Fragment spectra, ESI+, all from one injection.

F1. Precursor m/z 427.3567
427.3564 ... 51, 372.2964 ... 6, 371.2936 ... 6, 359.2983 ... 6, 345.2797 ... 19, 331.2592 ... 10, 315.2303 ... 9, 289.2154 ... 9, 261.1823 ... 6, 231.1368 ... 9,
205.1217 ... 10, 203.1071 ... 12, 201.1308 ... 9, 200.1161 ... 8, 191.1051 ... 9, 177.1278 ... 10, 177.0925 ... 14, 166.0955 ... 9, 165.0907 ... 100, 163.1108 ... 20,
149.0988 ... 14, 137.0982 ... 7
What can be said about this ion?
C29H47O2+; most likely C29H46O2 as [M+H]+. No structure assigned. This scan alone may not settle the call. RT 581 s.
Peak formulas, by exact mass: 163.1108: C11H15O+ | 165.0907: C10H13O2+ | 177.1278: C12H17O+ | 203.1071: C13H15O2+ | 205.1217: C13H17O2+ | 231.1368: C15H19O2+ (loss of C14H28) | 289.2154: C19H29O2+ (loss of C10H18) | 315.2303: C21H31O2+ (loss of C8H16) | 345.2797: C23H37O2+ (loss of C6H10) | 371.2936: C25H39O2+ (loss of C4H8) | 427.3564: C29H47O2+ precursor
Chance of each structure for C29H46O2 [M+H]+: CC(C)=CCCC(C)=CCCC(C)CCCC1(C)CCc2c(C)c(O)c(C)c(C)c2O1, p=0.35 | C=CC(C(C)CCC=C(C)CCCC(C)C)C1(C)CCc2c(C)c(O)c(C)c(C)c2O1, p=0.09 | Cc1c(C)c2c(c(C)c1O)CCC(C)(CCCC(C)CC=CC(C)C=CCC(C)C)O2, p=0.08 | CC(C)=CCCC(C)CCCC(C)=CCCC1(C)CCc2c(C)c(O)c(C)c(C)c2O1 (in silico), p=0.03 | not listed, p=0.45

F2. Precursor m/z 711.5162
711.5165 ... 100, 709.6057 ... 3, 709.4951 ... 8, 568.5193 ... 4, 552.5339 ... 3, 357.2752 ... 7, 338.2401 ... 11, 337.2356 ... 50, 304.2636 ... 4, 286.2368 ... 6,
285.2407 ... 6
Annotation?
Tentative composition C42H72NaO7+. This ion alone may not settle the call. RT 633 s.
Peak formulas, by exact mass: 337.2356: C18H34NaO4+ | 357.2752: C22H38NaO2+ | 711.5165: C42H72NaO7+ precursor

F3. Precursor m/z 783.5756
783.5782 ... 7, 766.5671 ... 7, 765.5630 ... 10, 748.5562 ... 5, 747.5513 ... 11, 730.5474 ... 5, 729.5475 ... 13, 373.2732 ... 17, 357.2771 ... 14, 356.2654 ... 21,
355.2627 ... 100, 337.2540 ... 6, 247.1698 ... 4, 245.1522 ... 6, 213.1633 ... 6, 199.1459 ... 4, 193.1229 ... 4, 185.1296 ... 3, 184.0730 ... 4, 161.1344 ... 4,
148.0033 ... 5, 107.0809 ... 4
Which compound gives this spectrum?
Tentatively CC(CCC(=O)O)C1CCC2C3C(O)CC4CC(OC(=O)CCC(C)C5CCC6C7C(O)CC8CC(O)CCC8(C)C7CC(O)C56C)CCC4(C)C3CCC12C or a related isomer (C48H78O8, [M+H]+). RT 570 s.
Peak formulas, by exact mass: 193.1229: C12H17O2+ | 213.1633: C16H21+ | 247.1698: C16H23O2+ | 355.2627: C24H35O2+ | 357.2771: C24H37O2+ | 373.2732: C24H37O3+ | 729.5475: C48H73O5+ (loss of 3 H2O) | 765.5630: C48H77O7+ (loss of H2O) | 783.5782: C48H79O8+ precursor
Chance of each structure for C48H78O8 [M+H]+: CC(CCC(=O)O)C1CCC2C3C(O)CC4CC(OC(=O)CCC(C)C5CCC6C7C(O)CC8CC(O)CCC8(C)C7CC(O)C56C)CCC4(C)C3CCC12C, p=0.24 | CC(CCC(=O)OC1CCC2(C)C(C1)CC(O)C1C2CC(O)C2(C)C(C(C)CCC(=O)O)CCC12)C1CCC2C3CCC4CC(O)CCC4(C)C3CC(O)C12C, p=0.12 | CC(CCC(=O)OC1CCC2(C)C(C1)CC(O)C1C2CC(O)C2(C)C(C(C)CCC(=O)O)CCC12)C1CCC2C3C(O)CC4CC(O)CCC4(C)C3CCC12C, p=0.07 | not listed, p=0.57

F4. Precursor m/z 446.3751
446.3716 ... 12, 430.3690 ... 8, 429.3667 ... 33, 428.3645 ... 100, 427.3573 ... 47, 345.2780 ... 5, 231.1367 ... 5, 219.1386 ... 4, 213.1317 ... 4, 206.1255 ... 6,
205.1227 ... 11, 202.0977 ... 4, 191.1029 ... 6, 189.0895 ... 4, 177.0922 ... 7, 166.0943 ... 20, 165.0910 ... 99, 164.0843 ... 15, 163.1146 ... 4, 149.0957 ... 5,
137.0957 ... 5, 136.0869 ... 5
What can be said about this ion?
Neutral losses: H2O to 428.3645. Tentative formulas, best first: C27H48N3O2+ (61% of fragment height); C25H53NO3P+ (53% of fragment height). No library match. RT 642 s.

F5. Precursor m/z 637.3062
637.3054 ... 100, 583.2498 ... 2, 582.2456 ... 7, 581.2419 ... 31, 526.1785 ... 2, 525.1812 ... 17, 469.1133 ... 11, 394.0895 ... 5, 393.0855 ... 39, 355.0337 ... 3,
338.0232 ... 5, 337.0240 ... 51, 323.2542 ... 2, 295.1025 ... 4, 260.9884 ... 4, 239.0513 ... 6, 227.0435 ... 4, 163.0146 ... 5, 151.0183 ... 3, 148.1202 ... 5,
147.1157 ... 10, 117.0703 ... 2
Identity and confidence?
C33H51O8P2+; most likely C33H50O8P2 as [M+H]+. No structure assigned. This scan alone may not settle the call. RT 586 s.
Peak formulas, by exact mass: 117.0703: C9H9+ | 163.0146: C5H8O4P+ | 337.0240: C11H15O8P2+ | 393.0855: C15H23O8P2+ | 525.1812: C25H35O8P2+ (loss of C8H16) | 581.2419: C29H43O8P2+ (loss of C4H8) | 637.3054: C33H51O8P2+ precursor
Chance of each structure for C33H50O8P2 [M+H]+: CC(C)(C)c1ccc(OP2(=O)OCC3(CO2)COP(=O)(Oc2ccc(C(C)(C)C)cc2C(C)(C)C)OC3)c(C(C)(C)C)c1, p=0.35 | not listed, p=0.65

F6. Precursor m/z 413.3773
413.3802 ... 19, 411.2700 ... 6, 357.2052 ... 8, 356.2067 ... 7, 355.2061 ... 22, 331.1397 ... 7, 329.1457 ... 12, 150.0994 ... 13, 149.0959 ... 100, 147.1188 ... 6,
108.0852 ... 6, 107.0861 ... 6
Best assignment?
C29H49O+; most likely C29H48O as [M+H]+. No structure assigned. RT 601 s.
Peak formulas, by exact mass: 107.0861: C8H11+ | 149.0959: C10H13O+ | 413.3802: C29H49O+ precursor

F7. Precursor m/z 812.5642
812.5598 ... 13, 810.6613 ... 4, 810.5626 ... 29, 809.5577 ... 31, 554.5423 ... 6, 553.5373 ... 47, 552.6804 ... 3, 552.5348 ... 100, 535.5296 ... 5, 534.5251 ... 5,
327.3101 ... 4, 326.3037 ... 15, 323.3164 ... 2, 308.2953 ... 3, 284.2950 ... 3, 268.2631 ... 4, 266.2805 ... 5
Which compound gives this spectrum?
C41H83NO12P+; most likely C41H82NO12P as [M+H]+. No structure assigned. RT 543 s.
Peak formulas, by exact mass: 268.2631: C17H34NO+ | 326.3037: C20H40NO2+ | 534.5251: C35H68NO2+ | 552.5348: C35H70NO3+ | 812.5598: C41H83NO12P+ precursor

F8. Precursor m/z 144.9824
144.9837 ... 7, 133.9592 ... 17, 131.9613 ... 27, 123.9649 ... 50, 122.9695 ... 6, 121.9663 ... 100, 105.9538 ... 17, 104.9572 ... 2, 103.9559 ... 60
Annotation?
Likely inorganic or metal-containing ion. RT 617 s.

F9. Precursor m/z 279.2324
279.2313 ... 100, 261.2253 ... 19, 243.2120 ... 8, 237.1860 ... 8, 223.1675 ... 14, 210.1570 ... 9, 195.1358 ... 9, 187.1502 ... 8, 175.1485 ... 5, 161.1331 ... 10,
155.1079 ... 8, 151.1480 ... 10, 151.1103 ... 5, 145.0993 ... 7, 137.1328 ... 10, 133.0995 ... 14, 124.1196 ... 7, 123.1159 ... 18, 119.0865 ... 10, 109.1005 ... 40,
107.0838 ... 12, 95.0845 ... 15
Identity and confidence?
Composition C18H31O2+; not identified further. This scan alone may not settle the call. RT 533 s.

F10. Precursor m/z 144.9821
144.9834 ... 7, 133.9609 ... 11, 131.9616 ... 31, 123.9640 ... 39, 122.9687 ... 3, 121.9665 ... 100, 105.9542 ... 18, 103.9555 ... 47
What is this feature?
Likely inorganic or metal-containing ion. RT 603 s.

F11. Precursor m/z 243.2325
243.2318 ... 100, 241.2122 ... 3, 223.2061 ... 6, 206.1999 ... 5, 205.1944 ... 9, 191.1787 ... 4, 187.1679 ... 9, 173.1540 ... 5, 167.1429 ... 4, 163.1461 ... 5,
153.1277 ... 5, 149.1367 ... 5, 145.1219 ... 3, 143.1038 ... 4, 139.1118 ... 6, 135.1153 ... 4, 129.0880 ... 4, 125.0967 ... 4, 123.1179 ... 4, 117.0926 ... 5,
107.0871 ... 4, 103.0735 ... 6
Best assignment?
Composition C15H31O2+; not identified further. This scan alone may not settle the call. RT 557 s.

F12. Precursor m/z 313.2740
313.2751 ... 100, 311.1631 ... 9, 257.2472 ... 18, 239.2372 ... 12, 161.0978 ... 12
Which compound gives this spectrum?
Composition C19H37O3+; not identified further. RT 553 s.
Peak formulas, by exact mass: 239.2372: C16H31O+ (loss of C3H6O2) | 257.2472: C16H33O2+ (loss of C3H4O) | 313.2751: C19H37O3+ precursor

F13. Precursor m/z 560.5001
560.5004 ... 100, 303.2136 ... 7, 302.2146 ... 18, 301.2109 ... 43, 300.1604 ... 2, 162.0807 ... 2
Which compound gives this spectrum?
Composition C34H67NNaO3+; not identified further. This ion alone may not settle the call. RT 597 s.

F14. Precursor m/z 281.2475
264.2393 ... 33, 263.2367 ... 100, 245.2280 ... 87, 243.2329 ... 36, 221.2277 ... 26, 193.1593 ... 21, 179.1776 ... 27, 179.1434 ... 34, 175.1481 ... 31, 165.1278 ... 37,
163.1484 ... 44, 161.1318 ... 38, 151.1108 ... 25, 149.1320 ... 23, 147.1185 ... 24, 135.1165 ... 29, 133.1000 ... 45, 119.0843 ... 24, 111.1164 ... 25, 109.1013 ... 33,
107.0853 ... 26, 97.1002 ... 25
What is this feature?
Composition C18H33O2+; not identified further. This scan alone may not settle the call. RT 568 s.
Peak formulas, by exact mass: 97.1002: C7H13+ (loss of C11H20O2) | 107.0853: C8H11+ (loss of C10H22O2) | 109.1013: C8H13+ (loss of C10H20O2) | 111.1164: C8H15+ (loss of C10H18O2) | 135.1165: C10H15+ (loss of C8H18O2) | 149.1320: C11H17+ (loss of C7H16O2) | 151.1108: C10H15O+ (loss of C8H18O) | 163.1484: C12H19+ (loss of C6H14O2) | 165.1278: C11H17O+ (loss of C7H16O) | 179.1434: C12H19O+ (loss of C6H14O) | 193.1593: C13H21O+ (loss of C5H12O) | 263.2367: C18H31O+ (loss of H2O)

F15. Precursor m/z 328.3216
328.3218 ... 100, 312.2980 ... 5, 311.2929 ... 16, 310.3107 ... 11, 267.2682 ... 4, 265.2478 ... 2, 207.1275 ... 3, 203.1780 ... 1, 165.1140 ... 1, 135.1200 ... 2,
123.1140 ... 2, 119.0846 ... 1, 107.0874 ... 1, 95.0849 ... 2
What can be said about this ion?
C20H42NO2+; most likely C20H41NO2 as [M+H]+. No structure assigned. RT 575 s.
Peak formulas, by exact mass: 95.0849: C7H11+ | 119.0846: C9H11+ | 267.2682: C18H35O+ (loss of C2H7NO) | 310.3107: C20H40NO+ (loss of H2O) | 311.2929: C20H39O2+ (loss of NH3) | 328.3218: C20H42NO2+ precursor
Chance of each structure for C20H41NO2 [M+H]+: NAE 18:0, CCCCCCCCCCCCCCCCCC(=O)NCCO, p=0.30 | not listed, p=0.70

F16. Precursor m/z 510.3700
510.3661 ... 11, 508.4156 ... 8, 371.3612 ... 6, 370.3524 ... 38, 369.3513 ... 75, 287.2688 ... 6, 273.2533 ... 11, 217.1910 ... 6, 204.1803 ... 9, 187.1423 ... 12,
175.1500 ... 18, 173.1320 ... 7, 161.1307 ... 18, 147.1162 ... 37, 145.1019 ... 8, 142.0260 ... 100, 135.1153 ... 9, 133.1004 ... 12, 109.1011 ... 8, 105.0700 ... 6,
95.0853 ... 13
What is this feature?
Likely CC(C)CCCC(C)C1CCC2C3CC=C4CC(OP(=O)(O)OCCN)CCC4(C)C3CCC12C or a close isomer (C29H52NO4P, [M+H]+). Class: Steroids and steroid derivatives. RT 540 s.
Peak formulas, by exact mass: 95.0853: C7H11+ | 105.0700: C8H9+ | 109.1011: C8H13+ | 133.1004: C10H13+ | 142.0260: C2H9NO4P+ | 145.1019: C11H13+ | 147.1162: C11H15+ | 173.1320: C13H17+ | 369.3513: C27H45+ (loss of C2H8NO4P) | 510.3661: C29H53NO4P+ precursor
Chance of each structure for C29H52NO4P [M+H]+: CC(C)CCCC(C)C1CCC2C3CC=C4CC(OP(=O)(O)OCCN)CCC4(C)C3CCC12C, p=0.34 | not listed, p=0.66

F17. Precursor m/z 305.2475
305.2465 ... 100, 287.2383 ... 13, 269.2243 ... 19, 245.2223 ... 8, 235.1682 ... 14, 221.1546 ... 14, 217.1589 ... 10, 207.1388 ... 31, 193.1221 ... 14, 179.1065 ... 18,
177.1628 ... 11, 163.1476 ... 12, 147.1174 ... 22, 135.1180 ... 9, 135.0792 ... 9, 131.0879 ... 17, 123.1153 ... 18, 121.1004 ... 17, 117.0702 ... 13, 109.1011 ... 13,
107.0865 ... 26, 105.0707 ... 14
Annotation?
Composition C20H33O2+; not identified further. RT 561 s.

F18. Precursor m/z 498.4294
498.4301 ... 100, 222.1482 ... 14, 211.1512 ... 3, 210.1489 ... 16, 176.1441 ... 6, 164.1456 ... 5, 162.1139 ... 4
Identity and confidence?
Tentative composition C33H56NO2+. RT 584 s.
Peak formulas, by exact mass: 176.1441: C12H18N+ | 210.1489: C12H20NO2+ | 222.1482: C13H20NO2+ | 498.4301: C33H56NO2+ precursor

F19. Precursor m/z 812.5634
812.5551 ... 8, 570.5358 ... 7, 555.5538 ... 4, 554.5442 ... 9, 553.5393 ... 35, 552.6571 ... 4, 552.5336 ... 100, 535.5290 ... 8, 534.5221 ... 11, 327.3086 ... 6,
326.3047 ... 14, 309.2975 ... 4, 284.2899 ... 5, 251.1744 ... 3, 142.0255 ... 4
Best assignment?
C41H83NO12P+; most likely C41H82NO12P as [M+H]+. No structure assigned. RT 531 s.
Peak formulas, by exact mass: 142.0255: C2H9NO4P+ | 326.3047: C20H40NO2+ | 534.5221: C35H68NO2+ | 552.5336: C35H70NO3+ | 812.5551: C41H83NO12P+ precursor

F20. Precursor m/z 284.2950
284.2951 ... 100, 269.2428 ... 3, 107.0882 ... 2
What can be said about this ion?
Composition C18H38NO+; not identified further. This scan alone may not settle the call. RT 603 s.

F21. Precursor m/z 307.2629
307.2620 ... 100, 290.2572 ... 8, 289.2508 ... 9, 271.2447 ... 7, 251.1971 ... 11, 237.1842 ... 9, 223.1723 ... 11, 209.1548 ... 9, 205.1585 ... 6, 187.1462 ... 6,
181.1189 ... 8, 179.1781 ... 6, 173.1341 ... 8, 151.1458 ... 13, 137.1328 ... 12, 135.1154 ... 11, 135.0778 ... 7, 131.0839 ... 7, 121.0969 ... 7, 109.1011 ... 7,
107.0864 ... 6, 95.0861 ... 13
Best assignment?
Composition C20H35O2+; not identified further. RT 586 s.

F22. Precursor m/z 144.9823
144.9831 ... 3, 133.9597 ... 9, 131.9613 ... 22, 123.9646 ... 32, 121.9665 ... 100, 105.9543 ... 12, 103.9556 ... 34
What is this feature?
Likely inorganic or metal-containing ion. RT 636 s.

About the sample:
Organism: Homo sapiens
Mass spectrometer: maXis
Study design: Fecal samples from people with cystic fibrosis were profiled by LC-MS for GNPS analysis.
Material: feces
Clinical group: cystic fibrosis
Dataset: CF Fecal study
Tags: cystic fibrosis, fecal
Repository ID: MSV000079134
